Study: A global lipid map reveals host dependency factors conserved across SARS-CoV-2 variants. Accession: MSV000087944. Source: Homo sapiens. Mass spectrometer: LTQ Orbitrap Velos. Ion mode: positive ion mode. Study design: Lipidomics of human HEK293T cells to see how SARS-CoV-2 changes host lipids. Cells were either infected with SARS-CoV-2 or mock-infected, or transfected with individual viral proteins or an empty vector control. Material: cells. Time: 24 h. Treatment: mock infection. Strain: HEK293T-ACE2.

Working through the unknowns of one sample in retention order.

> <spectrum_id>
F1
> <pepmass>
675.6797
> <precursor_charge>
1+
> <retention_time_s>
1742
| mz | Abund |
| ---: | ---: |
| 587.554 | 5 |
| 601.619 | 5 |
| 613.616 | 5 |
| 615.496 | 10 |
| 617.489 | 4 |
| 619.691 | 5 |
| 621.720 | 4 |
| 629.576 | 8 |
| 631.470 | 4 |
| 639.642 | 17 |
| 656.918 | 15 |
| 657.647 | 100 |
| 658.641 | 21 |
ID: Reads as inorganic or metal-containing ion.

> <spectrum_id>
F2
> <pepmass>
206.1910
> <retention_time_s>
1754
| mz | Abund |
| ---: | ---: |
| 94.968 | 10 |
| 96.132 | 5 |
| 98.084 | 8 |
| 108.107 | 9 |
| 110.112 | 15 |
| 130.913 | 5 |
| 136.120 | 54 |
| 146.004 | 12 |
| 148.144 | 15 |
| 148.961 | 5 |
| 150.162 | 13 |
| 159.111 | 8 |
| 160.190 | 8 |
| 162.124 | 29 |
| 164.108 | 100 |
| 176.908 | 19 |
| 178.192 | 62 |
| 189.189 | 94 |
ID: Unassigned.

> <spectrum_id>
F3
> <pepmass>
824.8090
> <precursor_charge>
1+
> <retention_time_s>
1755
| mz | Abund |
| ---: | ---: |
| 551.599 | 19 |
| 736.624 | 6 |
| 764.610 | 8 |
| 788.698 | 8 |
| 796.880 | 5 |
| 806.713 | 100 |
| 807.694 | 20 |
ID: Tentative composition C52H106NO5+.

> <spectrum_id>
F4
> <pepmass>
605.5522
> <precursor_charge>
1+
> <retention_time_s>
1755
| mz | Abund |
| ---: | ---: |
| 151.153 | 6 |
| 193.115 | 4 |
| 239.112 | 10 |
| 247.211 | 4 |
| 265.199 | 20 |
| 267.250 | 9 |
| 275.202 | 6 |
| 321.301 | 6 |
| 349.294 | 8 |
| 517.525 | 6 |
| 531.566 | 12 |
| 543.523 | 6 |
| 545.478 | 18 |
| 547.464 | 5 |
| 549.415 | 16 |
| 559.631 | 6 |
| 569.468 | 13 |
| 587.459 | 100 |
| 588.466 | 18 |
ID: Ion formula C39H73O4+; adduct and structure open. A better scan would help confirm this. Much of the strong signal is not assigned to this ion.

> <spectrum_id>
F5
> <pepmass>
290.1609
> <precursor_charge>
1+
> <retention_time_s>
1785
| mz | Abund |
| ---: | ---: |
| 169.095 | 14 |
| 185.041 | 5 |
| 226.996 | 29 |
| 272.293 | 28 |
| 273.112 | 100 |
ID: Ion formula C13H24NO6+; adduct and structure open. A better scan would help confirm this. Much of the strong signal is not assigned to this ion.

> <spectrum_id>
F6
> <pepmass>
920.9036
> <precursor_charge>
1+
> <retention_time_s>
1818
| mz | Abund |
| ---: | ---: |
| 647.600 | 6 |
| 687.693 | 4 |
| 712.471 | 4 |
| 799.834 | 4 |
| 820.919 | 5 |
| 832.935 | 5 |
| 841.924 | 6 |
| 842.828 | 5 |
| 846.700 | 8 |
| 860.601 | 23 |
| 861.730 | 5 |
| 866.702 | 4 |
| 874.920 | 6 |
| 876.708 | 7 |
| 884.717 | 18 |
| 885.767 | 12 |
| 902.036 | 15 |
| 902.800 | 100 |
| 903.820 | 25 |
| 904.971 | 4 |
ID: Tentative composition C59H118NO5+.

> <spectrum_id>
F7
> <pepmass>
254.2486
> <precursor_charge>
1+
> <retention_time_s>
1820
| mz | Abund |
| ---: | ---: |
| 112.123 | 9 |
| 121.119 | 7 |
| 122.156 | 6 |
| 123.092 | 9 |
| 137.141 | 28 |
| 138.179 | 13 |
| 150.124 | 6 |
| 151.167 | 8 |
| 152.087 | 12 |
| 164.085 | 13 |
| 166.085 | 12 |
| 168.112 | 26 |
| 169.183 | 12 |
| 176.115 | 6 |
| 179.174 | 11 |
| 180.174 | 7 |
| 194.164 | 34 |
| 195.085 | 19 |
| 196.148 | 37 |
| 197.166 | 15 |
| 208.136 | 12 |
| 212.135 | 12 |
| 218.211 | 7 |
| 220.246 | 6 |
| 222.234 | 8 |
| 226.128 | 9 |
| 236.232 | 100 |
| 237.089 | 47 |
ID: Tentative composition C16H32NO+. Much of the strong signal is not assigned to this ion.

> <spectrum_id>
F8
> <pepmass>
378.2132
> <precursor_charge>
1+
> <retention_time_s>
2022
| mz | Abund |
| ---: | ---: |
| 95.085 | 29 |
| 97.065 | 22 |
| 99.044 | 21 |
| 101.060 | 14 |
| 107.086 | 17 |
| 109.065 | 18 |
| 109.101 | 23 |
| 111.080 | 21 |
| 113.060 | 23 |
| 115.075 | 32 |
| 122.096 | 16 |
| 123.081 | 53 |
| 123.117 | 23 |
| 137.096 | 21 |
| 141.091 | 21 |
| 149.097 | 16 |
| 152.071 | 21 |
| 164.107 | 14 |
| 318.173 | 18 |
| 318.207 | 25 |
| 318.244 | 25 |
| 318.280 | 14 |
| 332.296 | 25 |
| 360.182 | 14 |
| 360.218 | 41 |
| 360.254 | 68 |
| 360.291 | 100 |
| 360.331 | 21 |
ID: Tentative composition C17H32NO8+. This spectrum alone may not be enough to confirm it.
